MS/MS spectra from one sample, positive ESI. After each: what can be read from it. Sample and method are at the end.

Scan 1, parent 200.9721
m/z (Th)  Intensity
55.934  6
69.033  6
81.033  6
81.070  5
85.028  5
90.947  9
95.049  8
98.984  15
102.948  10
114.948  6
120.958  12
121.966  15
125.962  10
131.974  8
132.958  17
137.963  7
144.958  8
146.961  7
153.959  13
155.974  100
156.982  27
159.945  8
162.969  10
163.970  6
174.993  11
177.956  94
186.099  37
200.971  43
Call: Likely inorganic or metal-containing ion. Retention time: 1.5 min.

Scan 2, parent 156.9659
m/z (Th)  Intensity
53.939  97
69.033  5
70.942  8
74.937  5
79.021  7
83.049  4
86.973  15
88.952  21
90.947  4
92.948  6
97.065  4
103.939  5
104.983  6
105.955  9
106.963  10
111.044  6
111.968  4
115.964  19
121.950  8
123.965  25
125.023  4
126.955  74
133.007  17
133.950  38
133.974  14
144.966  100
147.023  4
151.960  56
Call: Likely inorganic or metal-containing ion. Retention time: 1.5 min.

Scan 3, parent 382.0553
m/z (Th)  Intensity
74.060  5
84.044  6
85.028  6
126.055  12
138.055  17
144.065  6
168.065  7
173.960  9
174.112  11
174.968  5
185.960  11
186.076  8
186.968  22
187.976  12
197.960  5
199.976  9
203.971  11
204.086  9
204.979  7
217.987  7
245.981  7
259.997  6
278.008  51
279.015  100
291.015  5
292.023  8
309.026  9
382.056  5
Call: Probably not a sample metabolite as such: iron adduct ion, FeC12H22O10+. Retention time: 1.7 min.

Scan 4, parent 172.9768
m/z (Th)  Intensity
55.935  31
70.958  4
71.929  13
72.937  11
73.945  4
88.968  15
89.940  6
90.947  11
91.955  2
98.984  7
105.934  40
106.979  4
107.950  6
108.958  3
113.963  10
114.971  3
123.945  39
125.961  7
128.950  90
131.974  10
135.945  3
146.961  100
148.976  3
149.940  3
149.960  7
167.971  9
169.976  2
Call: Likely inorganic or metal-containing ion. Retention time: 1.5 min.

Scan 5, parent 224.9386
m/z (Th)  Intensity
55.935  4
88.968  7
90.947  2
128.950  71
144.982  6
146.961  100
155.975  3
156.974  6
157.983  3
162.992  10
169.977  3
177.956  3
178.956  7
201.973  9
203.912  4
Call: Likely inorganic or metal-containing ion. Retention time: 1.5 min.

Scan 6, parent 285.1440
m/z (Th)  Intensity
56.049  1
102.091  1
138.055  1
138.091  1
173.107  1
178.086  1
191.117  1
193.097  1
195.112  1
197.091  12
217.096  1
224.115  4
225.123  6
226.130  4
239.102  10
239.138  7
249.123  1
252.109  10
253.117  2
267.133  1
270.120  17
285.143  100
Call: [M+H]+ of C13H20N2O5, probably Palythene, CC=CNC1=C(OC)C(=NCC(=O)O)CC(O)(CO)C1. Class: Carboxylic acids and derivatives. Retention time: 1.7 min.
Fragment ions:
  285.143: C13H21N2O5+ precursor
  270.120: C12H18N2O5+•
  267.133: C13H19N2O4+ (loss of H2O)
  253.117: C12H17N2O4+ (loss of CH4O)
  252.109: C12H16N2O4+•
  249.123: C13H17N2O3+ (loss of 2 H2O)
  239.138: C12H19N2O3+ (loss of CH2O2)
  239.102: C11H15N2O4+ (loss of C2H6O)
  226.130: C11H18N2O3+•
  225.123: C11H17N2O3+ (loss of C2H4O2)
  224.115: C11H16N2O3+•
  197.091: C9H13N2O3+ (loss of C4H8O2)
  195.112: C10H15N2O2+ (loss of C3H6O3)
  191.117: C11H15N2O+ (loss of C2H6O4)
  138.055: C7H8NO2+
  56.049: C3H6N+
Chance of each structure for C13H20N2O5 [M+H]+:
  Palythene, CC=CNC1=C(OC)C(=NCC(=O)O)CC(O)(CO)C1, p=0.76
  none of these, p=0.24

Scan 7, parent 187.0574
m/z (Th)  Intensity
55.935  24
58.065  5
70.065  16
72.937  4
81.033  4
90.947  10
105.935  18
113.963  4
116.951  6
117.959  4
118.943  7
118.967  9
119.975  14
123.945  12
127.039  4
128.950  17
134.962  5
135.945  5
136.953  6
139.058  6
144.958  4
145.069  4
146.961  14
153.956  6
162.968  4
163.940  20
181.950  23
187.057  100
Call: No formula scored well. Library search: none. Retention time: 1.6 min.

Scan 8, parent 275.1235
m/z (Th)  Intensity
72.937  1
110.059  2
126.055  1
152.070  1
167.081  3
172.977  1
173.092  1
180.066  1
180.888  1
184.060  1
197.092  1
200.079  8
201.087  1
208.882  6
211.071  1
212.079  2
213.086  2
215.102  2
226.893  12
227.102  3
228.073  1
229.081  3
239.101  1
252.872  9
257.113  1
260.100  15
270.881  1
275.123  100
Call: Ion formula probably C11H19N2O6+. This scan alone may not settle the call. Retention time: 1.5 min.
Fragment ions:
  275.123: C11H19N2O6+ precursor
  260.100: C10H16N2O6+•
  257.113: C11H17N2O5+ (loss of H2O)
  239.101: C11H15N2O4+ (loss of 2 H2O)
  229.081: C9H13N2O5+ (loss of C2H6O)
  227.102: C10H15N2O4+ (loss of CH4O2)
  215.102: C9H15N2O4+ (loss of C2H4O2)
  213.086: C9H13N2O4+ (loss of C2H6O2)
  212.079: C9H12N2O4+•
  211.071: C9H11N2O4+ (loss of C2H8O2)
  201.087: C8H13N2O4+ (loss of C3H6O2)
  200.079: C8H12N2O4+•
  197.092: C9H13N2O3+ (loss of C2H6O3)
  184.060: C8H10NO4+ (loss of C3H9NO2)
  180.066: C9H10NO3+ (loss of C2H9NO3)
  173.092: C7H13N2O3+
  167.081: C8H11N2O2+
  152.070: C8H10NO2+
  126.055: C6H8NO2+
  110.059: C6H8NO+

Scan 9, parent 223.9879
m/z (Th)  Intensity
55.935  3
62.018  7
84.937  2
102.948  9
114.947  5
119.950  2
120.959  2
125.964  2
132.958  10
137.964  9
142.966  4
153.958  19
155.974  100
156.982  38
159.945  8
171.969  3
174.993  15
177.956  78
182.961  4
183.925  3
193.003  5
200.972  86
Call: Likely inorganic or metal-containing ion. Retention time: 1.5 min.

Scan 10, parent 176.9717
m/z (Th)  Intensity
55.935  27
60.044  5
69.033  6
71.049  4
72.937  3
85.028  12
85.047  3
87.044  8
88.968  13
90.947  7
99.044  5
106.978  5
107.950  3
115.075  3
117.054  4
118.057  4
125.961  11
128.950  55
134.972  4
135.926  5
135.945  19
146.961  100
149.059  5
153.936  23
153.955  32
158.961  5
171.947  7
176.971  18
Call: Likely inorganic or metal-containing ion. Retention time: 1.5 min.

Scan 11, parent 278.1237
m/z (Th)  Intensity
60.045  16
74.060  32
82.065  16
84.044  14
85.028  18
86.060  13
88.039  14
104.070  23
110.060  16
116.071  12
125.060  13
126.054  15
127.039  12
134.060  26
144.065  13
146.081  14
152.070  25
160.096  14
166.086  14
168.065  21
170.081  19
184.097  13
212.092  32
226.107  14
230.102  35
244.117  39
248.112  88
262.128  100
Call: Ion formula probably C11H20NO7+. Retention time: 1.6 min.
Fragment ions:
  248.112: C10H18NO6+ (loss of CH2O)
  230.102: C10H16NO5+ (loss of CH4O2)
  212.092: C10H14NO4+ (loss of CH6O3)
  184.097: C9H14NO3+ (loss of C2H6O4)
  170.081: C8H12NO3+
  168.065: C8H10NO3+
  166.086: C9H12NO2+
  160.096: C7H14NO3+
  152.070: C8H10NO2+
  146.081: C6H12NO3+
  144.065: C6H10NO3+
  134.060: C8H8NO+
  127.039: C6H7O3+
  126.054: C6H8NO2+
  125.060: C7H9O2+
  116.071: C5H10NO2+
  110.060: C6H8NO+
  104.070: C4H10NO2+
  88.039: C3H6NO2+
  86.060: C4H8NO+
  85.028: C4H5O2+
  84.044: C4H6NO+
  82.065: C5H8N+
  74.060: C3H8NO+
  60.045: C2H6NO+

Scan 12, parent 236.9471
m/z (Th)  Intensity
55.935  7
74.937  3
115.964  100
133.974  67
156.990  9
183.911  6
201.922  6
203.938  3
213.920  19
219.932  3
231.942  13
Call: Likely inorganic or metal-containing ion. Retention time: 1.5 min.

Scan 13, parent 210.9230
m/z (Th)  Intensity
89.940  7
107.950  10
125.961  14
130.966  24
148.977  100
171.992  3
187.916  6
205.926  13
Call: Likely inorganic or metal-containing ion. Retention time: 1.5 min.

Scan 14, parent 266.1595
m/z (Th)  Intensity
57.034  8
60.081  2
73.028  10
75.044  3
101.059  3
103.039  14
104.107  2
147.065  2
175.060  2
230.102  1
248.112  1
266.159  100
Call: Ion formula probably C11H24NO6+. This scan alone may not settle the call. Retention time: 1.6 min.
Fragment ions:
  266.159: C11H24NO6+ precursor
  147.065: C6H11O4+
  104.107: C5H14NO+
  103.039: C4H7O3+
  101.059: C5H9O2+
  75.044: C3H7O2+
  73.028: C3H5O2+
  60.081: C3H10N+
  57.034: C3H5O+

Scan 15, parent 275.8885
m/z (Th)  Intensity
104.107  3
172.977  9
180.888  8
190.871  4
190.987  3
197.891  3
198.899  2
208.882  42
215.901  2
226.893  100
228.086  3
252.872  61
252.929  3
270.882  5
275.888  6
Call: Likely inorganic or metal-containing ion. Retention time: 1.5 min.

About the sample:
Source given for the study: environmental samples
Study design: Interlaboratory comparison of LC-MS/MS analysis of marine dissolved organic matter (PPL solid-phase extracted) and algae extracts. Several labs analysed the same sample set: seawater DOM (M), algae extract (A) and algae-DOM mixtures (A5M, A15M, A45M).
Sample metadata: material: algae extract 5% in marine DOM; extract: PPL solid-phase extraction; method: laboratory 16
Dataset: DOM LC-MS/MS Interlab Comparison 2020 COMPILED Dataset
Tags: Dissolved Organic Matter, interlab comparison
